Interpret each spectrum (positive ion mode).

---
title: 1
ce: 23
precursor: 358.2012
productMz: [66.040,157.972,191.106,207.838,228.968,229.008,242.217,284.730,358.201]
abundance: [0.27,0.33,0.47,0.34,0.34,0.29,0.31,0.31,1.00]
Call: Tentative composition C21H28NO4+. Retention 21.2 min.

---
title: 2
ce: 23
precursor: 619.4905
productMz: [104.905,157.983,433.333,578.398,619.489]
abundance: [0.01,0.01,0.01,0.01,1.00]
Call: Tentative composition C36H68NaO6+. Retention 21.2 min.

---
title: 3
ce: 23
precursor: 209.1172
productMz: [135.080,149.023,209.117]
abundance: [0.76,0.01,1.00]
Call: C12H17O3+; most likely C12H16O3 as [M+H]+. No structure assigned. Retention 21.2 min.
Fragment ions: 135.080 C9H11O+ (C3H6O2 lost); 209.117 C12H17O3+ (precursor)

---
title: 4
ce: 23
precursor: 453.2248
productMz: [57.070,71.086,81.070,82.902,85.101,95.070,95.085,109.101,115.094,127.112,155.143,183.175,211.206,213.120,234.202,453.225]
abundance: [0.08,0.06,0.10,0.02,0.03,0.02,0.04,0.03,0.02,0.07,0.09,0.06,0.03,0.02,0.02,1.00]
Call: Ranked ion formulas (unconfirmed): C20H38O9P+ 0.53; C25H34NaO6+ 0.10. The first would be C20H37O9P as [M+H]+. Assuming C20H38O9P+: assigned ions: 211.206 C14H27O+, 183.175 C12H23O+, 155.143 C10H19O+, 127.112 C8H15O+, 109.101 C8H13+, 95.085 C7H11+, 85.101 C6H13+, 81.070 C6H9+, 71.086 C5H11+, 57.070 C4H9+. The spectrum may be mixed. Retention 21.2 min.

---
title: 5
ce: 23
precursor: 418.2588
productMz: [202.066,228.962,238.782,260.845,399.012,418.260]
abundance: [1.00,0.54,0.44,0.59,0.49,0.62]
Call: Tentative composition C24H36NO5+. Retention 21.2 min.

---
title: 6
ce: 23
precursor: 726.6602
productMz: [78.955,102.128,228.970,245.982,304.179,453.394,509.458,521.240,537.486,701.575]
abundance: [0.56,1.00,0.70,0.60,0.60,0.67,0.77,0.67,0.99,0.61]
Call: Tentative composition C44H88NO6+. Retention 21.2 min.

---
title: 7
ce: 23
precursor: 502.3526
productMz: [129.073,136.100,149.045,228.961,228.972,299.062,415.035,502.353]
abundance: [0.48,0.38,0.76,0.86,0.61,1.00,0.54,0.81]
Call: Likely siloxane background ion. Retention 21.2 min.

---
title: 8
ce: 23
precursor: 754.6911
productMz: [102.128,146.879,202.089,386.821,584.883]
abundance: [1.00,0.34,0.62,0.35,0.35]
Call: The ion is C46H92NO6+. Retention 21.2 min.

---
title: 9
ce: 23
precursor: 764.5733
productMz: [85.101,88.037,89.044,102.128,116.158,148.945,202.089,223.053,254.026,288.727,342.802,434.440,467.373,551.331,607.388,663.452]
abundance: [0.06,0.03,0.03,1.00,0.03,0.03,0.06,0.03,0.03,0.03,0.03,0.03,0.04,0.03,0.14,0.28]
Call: No confident match or formula. Retention 21.2 min.

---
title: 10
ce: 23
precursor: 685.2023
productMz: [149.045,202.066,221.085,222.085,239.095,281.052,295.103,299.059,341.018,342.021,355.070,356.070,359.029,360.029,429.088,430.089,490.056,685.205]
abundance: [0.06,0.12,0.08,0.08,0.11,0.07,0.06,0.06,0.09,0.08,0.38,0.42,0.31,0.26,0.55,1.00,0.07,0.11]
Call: Likely siloxane background ion. The spectrum may be mixed. Retention 21.2 min.

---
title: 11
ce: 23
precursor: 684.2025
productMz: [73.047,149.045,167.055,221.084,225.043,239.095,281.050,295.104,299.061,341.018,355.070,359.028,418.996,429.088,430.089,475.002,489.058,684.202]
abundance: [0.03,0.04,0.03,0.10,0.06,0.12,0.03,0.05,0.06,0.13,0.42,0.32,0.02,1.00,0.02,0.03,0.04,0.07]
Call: Likely siloxane background ion. Retention 21.3 min.

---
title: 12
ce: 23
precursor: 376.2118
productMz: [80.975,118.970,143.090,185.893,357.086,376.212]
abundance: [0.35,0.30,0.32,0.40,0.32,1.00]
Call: Tentative composition C21H30NO5+. This scan alone may not settle the call. Some main peaks are unassigned, so the spectrum may be mixed. Retention 21.3 min.

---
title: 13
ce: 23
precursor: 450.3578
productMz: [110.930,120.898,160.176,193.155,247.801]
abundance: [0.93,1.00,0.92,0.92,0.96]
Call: Tentative composition C27H48NO4+. Some main peaks are unassigned, so the spectrum may be mixed. Retention 21.3 min.

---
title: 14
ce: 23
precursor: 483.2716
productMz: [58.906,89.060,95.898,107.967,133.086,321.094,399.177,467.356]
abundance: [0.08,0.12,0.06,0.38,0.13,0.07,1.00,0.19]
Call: No annotation. Retention 21.3 min.

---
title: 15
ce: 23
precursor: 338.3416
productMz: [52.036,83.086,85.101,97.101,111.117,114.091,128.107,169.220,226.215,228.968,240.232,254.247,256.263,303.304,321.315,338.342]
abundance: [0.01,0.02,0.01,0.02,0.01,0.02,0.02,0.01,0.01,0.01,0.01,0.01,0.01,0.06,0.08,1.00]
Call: A weak lead: FA 22:1 amide, C22H43NO, [M+H]+. Retention 21.3 min.
Fragment ions: 83.086 C6H11+; 85.101 C6H13+; 97.101 C7H13+; 111.117 C8H15+; 114.091 C6H12NO+; 128.107 C7H14NO+; 240.232 C15H30NO+ (C7H14 lost); 254.247 C16H32NO+ (C6H12 lost); 256.263 C16H34NO+ (C6H10 lost); 303.304 C22H39+ (H2O + NH3 lost); 321.315 C22H41O+ (NH3 lost); 338.342 C22H44NO+ (precursor)

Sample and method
Source: Homo sapiens
Instrument: Thermo Orbitrap Exploris 240
Study design: Human fibroblasts were infected with HCMV or mock-infected and fed a deuterium-labeled LPC(17:0) tracer or ethanol vehicle. Lipids were extracted at 24, 48 and 72 hours post infection to measure PC synthesis via the Lands cycle.
Preparation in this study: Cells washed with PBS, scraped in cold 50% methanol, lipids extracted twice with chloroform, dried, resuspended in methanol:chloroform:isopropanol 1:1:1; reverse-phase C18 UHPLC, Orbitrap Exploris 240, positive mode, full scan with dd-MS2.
Sample metadata: material: cultured fibroblast cells; time: 48 hours post infection; treatment: mock infection; strain: HFF-hTERT fibroblasts
Data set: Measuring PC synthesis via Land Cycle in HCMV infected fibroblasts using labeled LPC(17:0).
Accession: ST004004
